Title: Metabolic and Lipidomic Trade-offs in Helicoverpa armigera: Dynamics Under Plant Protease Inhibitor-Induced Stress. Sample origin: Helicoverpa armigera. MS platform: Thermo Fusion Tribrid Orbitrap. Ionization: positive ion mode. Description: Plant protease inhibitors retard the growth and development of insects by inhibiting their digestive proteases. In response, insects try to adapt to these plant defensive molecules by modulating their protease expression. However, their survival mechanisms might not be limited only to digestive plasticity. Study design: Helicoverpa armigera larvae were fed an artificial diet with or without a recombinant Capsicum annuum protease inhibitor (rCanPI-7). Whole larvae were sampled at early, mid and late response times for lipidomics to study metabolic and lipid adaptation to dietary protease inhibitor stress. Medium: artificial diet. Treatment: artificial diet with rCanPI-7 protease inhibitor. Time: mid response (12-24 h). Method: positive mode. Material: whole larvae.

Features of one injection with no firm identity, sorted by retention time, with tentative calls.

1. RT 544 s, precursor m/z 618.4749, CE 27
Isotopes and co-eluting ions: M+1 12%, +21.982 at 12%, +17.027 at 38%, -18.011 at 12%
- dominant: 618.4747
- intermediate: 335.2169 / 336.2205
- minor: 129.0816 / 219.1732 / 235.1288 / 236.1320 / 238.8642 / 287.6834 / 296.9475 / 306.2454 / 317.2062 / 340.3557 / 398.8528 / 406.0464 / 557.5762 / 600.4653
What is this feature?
C36H66NaO6+; most likely C36H66O6 as [M+Na]+. No structure assigned. The selected precursor is its M+1 isotope peak.

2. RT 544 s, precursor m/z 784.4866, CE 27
- dominant: 184.0722 [C5H15NO4P+]
- minor: 86.0961 / 185.0757 / 359.2555 / 643.4696
Best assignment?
Ion formula C45H71NO8P+; adduct and structure open. Likely class: Glycerophospholipids. A better scan would help confirm this. The spectrum may be mixed.

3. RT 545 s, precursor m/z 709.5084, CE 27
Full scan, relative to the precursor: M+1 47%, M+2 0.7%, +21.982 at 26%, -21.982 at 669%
- dominant: 709.5081 [C41H70N2NaO6+ precursor]
- intermediate: 429.2696
- minor: 84.0438 [C4H6NO+] / 129.0652 / 130.0492 [C5H8NO3+] / 147.0755 / 151.0469 [C5H8N2NaO2+] / 152.0307 [C5H7NNaO3+] / 169.0573 [C5H10N2NaO3+] / 245.2247 / 263.2355 / 409.3022 / 412.2418 / 562.4553 / 581.4509 / 641.4688 / 664.4857 [C40H67NNaO5+ loss of CH3NO] / 692.4814 [C41H67NNaO6+ loss of NH3]
Which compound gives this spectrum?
C41H70N2NaO6+; most likely C41H70N2O6 as [M+Na]+. No structure assigned.
Chance of each structure for C41H70N2O6 [M+Na]+: CCCCCC=CCC=CCCCCCCCC(=O)OC(C)CCCC=CCC=CCCCCCCCC(=O)NC(CCC(N)=O)C(=O)O 35% | other 65%

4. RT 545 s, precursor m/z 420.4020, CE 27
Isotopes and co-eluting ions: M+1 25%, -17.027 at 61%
- dominant: 89.0593 / 151.0956 [C6H15O4+]
- intermediate: 85.1008 [C6H13+] / 133.0852 / 149.0224
- minor: 80.9474 / 90.9762 / 97.1007 / 107.0697 [C4H11O3+] / 113.1318 / 150.0259 / 158.9629 / 216.9212 / 403.3762
What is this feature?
Tentative composition C24H54NO4+. Another ion of the same compound would help confirm this.

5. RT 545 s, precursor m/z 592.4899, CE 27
- dominant: 277.2143 [C18H29O2+]
- intermediate: 81.0695 [C6H9+] / 95.0851 [C7H11+] / 121.1005 [C9H13+] / 135.1160 [C10H15+] / 149.1314 [C11H17+] / 259.2035 [C18H27O+] / 279.2297 [C18H31O2+] / 335.2172 [C20H31O4+] / 336.2207
- minor: 107.0849 [C8H11+] / 109.1004 [C8H13+] / 123.1158 [C9H15+] / 133.1002 [C10H13+] / 137.0592 [C8H9O2+] / 137.1315 [C10H17+] / 145.1000 [C11H13+] / 147.1159 [C11H15+] / 159.1157 [C12H15+] / 173.1313 [C13H17+] / 177.1257 / 181.1208 / 195.0977 / 221.1517 / 235.1288 [C14H19O3+] / 236.1324 / 557.4525 / 574.4471
Best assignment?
C36H66NO5+; most likely C36H62O5 as [M+NH4]+. No structure assigned. The spectrum may be mixed.

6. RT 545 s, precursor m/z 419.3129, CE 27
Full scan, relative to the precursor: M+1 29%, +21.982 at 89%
- dominant: 149.0224 [C8H5O3+]
- intermediate: 85.1007 [C6H13+]
- minor: 167.0331
Annotation?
Tentatively Diisononyl phthalate, CC(C)CCCCCCOC(=O)c1ccccc1C(=O)OCCCCCCC(C)C or a related isomer (C26H42O4, [M+H]+). Likely class: Benzene and substituted derivatives.
Chance of each structure for C26H42O4 [M+H]+: Diisononyl phthalate, CC(C)CCCCCCOC(=O)c1ccccc1C(=O)OCCCCCCC(C)C 62% | Bis(3,5,5-trimethylhexyl) phthalate, CC(CCOC(=O)c1ccccc1C(=O)OCCC(C)CC(C)(C)C)CC(C)(C)C 4% | other 34%

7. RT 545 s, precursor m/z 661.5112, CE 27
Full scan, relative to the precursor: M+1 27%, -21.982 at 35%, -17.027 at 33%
- dominant: 129.0651 [C5H9N2O2+] / 130.0491 [C5H8NO3+] / 147.0755 [C5H11N2O3+]
- intermediate: 84.0438 [C4H6NO+] / 121.1003 [C9H13+] / 184.0719 / 261.2197 [C18H29O+] / 381.2723 [C21H37N2O4+] / 661.5028
- minor: 95.0850 [C7H11+] / 101.0701 [C4H9N2O+] / 109.1002 [C8H13+] / 133.1003 [C10H13+] / 135.1160 [C10H15+] / 159.1160 [C12H15+] / 164.8438 / 185.0749 / 215.1779 [C16H23+] / 217.1928 [C16H25+] / 233.1889 [C16H25O+] / 362.2288 [C21H32NO4+] / 406.0044 / 406.7196 / 407.2876 [C23H39N2O4+] / 494.0603 / 595.0119
What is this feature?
C39H69N2O6+; most likely C39H68N2O6 as [M+H]+. No structure assigned.
Chance of each structure for C39H68N2O6 [M+H]+: CCCCCC=CCC=CCCCCCCCC(=O)OC(C=CCCCCCC)CCCCCCC(=O)NC(CCC(N)=O)C(=O)O (in silico) 9% | CCCCCC=CCC=CC(CCCCCCC(=O)NC(CCC(N)=O)C(=O)O)OC(=O)CCCCCCCC=CCCCCCC (in silico) 6% | other 85%

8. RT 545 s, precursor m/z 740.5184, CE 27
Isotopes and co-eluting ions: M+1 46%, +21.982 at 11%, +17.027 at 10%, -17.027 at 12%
- dominant: 306.2769 [C20H36NO+]
- intermediate: 337.2712 [C21H37O3+] / 599.4991 [C39H67O4+]
- minor: 83.0849 / 89.0589 / 95.0850 / 109.1004 [C8H13+] / 135.1158 / 184.0720 / 279.2286 / 304.2611 / 306.2561 / 308.2926 [C20H38NO+] / 315.2287 / 317.2444 / 335.2561 / 341.3012 / 652.4426 / 687.8434
Annotation?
C41H75NO8P+; most likely C41H74NO8P as [M+H]+. No structure assigned. Likely class: Glycerophospholipids.
Chance of each structure for C41H74NO8P [M+H]+: LNAPE 18:2/N-18:2, CCCCCC=CCC=CCCCCCCCC(=O)NCCOP(=O)(O)OCC(O)COC(=O)CCCCCCCC=CCC=CCCCCC 30% | other 70%

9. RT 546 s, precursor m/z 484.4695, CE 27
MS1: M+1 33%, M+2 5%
- dominant: 484.4694 [C30H62NO3+ precursor]
- intermediate: 200.1996 [C12H26NO+] / 228.2307 [C14H30NO+] / 255.2302 [C16H31O2+] / 256.2618 [C16H34NO+] / 311.2924 [C20H39O2+]
- minor: 88.0753 / 102.0909 / 218.2099 / 274.2721 / 283.2613 [C18H35O2+]
Which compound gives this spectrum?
Tentative composition C30H62NO3+.

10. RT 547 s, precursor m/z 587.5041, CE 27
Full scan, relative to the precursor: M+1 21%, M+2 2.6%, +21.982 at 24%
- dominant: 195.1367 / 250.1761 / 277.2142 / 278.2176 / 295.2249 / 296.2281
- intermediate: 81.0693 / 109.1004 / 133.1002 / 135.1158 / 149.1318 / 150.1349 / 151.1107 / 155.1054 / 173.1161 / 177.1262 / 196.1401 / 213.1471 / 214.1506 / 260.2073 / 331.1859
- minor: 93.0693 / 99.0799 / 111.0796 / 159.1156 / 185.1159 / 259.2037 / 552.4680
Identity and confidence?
C34H68NO6+; most likely C34H64O6 as [M+NH4]+. No structure assigned. The selected precursor is its M+1 isotope peak.

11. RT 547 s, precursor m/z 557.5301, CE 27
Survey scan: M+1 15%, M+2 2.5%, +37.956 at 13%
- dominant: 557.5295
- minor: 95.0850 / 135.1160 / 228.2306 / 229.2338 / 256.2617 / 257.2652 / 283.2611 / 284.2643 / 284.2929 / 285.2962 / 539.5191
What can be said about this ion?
Tentatively the lipid Cer 34:0;O3 (C34H69NO4, [M+H]+). The selected precursor is its M+1 isotope peak.

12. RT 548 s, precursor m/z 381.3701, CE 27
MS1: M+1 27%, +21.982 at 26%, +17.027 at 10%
- dominant: 381.3703 [C25H49O2+ precursor]
- intermediate: 81.0695 [C6H9+] / 83.0851 [C6H11+] / 95.0851 [C7H11+] / 97.1007 [C7H13+] / 109.1006 [C8H13+]
- minor: 85.1008 [C6H13+] / 99.0800 [C6H11O+] / 107.0848 [C8H11+] / 111.1163 [C8H15+] / 113.0956 [C7H13O+] / 121.1004 [C9H13+] / 123.1161 [C9H15+] / 125.1316 [C9H17+] / 127.1110 [C8H15O+] / 135.1161 [C10H15+] / 137.1317 [C10H17+] / 141.1265 [C9H17O+] / 149.1315 [C11H17+] / 151.1472 [C11H19+] / 163.1472 [C12H19+] / 165.1623 [C12H21+] / 169.1575 [C11H21O+] / 179.1784 [C13H23+] / 205.1934 [C15H25+] / 219.2092 / 233.2249 / 345.3492 [C25H45+ loss of 2 H2O]
Identity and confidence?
C25H49O2+; most likely C25H48O2 as [M+H]+. No structure assigned.

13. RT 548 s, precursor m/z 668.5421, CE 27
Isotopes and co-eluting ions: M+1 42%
- dominant: 227.1262 [C12H19O4+] / 337.2713 [C21H37O3+] / 339.2870 [C21H39O3+] / 353.2662 [C21H37O4+] / 533.4165 / 615.4938 [C39H67O5+ loss of 2 H2O + NH3]
- intermediate: 81.0695 [C6H9+] / 95.0851 [C7H11+] / 97.1007 [C7H13+] / 107.0851 [C8H11+] / 109.1005 [C8H13+] / 121.1004 [C9H13+] / 123.1159 [C9H15+] / 133.1002 [C10H13+] / 135.1161 [C10H15+] / 147.1158 [C11H15+] / 149.1317 [C11H17+] / 229.1420 [C12H21O4+] / 261.2195 [C18H29O+] / 265.2508 [C18H33O+] / 277.2142 [C18H29O2+] / 279.2298 [C18H31O2+] / 351.2495 [C21H35O4+] / 355.2819 [C21H39O4+] / 437.3599 [C27H49O4+] / 493.3858 [C30H53O5+] / 600.4268 / 633.5008 [C39H69O6+ loss of H2O + NH3]
Identity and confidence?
Tentative composition C39H74NO7+.

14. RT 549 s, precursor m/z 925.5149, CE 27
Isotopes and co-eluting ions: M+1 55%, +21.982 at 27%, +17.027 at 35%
- dominant: 337.2712 [C21H37O3+]
- minor: 81.0692 / 83.0849 / 95.0848 [C7H11+] / 107.0846 / 109.1005 / 263.2349 / 599.4986 / 731.4893
Which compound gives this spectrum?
Likely DLCL 36:4, CCCCCC=CC=CCCCCCCCCC(=O)OCC(O)COP(=O)(O)OCC(O)COP(=O)(O)OCC(O)COC(=O)CCCCCCCCC=CC=CCCCCC or a close isomer (C45H82O15P2, [M+H]+). Likely class: Glycerophospholipids.
Chance of each structure for C45H82O15P2 [M+H]+: DLCL 36:4, CCCCCC=CC=CCCCCCCCCC(=O)OCC(O)COP(=O)(O)OCC(O)COP(=O)(O)OCC(O)COC(=O)CCCCCCCCC=CC=CCCCCC 39% | other 61%

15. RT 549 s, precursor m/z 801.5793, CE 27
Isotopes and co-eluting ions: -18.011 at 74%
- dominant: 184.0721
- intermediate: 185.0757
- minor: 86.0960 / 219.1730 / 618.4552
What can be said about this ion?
Probably PC 36:3;O, C44H82NO9P, as [M+H]+. The selected precursor is its M+1 isotope peak.

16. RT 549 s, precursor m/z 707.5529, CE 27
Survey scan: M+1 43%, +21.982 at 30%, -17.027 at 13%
- dominant: 129.0651 [C5H9N2O2+] / 130.0491 [C5H8NO3+] / 147.0755 [C5H11N2O3+] / 261.2194 [C18H29O+] / 279.2297 / 357.1989 [C17H29N2O6+] / 639.4524
- intermediate: 84.0438 [C4H6NO+] / 101.0703 [C4H9N2O+] / 102.0543 [C4H8NO2+] / 243.2086 [C18H27+] / 257.1110 [C11H17N2O5+] / 296.2566 [C18H34NO2+] / 390.2614 [C23H36NO4+] / 407.2880 [C23H39N2O4+] / 427.2528
- minor: 83.0598 [C4H7N2+] / 95.0849 [C7H11+] / 107.0849 [C8H11+] / 109.1005 [C8H13+] / 135.1158 [C10H15+] / 147.1155 [C11H15+] / 149.1314 [C11H17+] / 159.1158 [C12H15+] / 163.1471 [C12H19+] / 327.2260 [C17H31N2O4+] / 344.2563 [C22H34NO2+] / 389.2788 [C23H37N2O3+]
Which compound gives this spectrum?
Tentative composition C41H75N2O7+.

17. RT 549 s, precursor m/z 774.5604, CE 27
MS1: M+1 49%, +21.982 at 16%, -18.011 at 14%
- dominant: 184.0721 [C5H15NO4P+]
- minor: 86.0960 / 591.4337 / 774.5607 [C42H81NO9P+ precursor]
Best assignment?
C42H81NO9P+; most likely C42H80NO9P as [M+H]+. No structure assigned. Likely class: Glycerophospholipids.

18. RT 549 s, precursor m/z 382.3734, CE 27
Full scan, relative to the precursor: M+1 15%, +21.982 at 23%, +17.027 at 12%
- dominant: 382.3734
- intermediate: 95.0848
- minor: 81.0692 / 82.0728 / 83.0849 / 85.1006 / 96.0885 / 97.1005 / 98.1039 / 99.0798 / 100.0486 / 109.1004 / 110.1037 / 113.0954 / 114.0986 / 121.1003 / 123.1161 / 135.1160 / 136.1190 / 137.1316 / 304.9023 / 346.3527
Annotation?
C25H49O2+; most likely C25H48O2 as [M+H]+. No structure assigned. The selected precursor is its M+1 isotope peak.

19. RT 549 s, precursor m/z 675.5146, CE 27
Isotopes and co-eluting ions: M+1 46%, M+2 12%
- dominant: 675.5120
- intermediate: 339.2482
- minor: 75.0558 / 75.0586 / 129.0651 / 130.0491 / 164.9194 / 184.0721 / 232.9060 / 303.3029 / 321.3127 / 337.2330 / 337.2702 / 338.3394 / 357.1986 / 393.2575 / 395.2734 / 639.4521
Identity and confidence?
Tentative composition C39H72NaO7+.
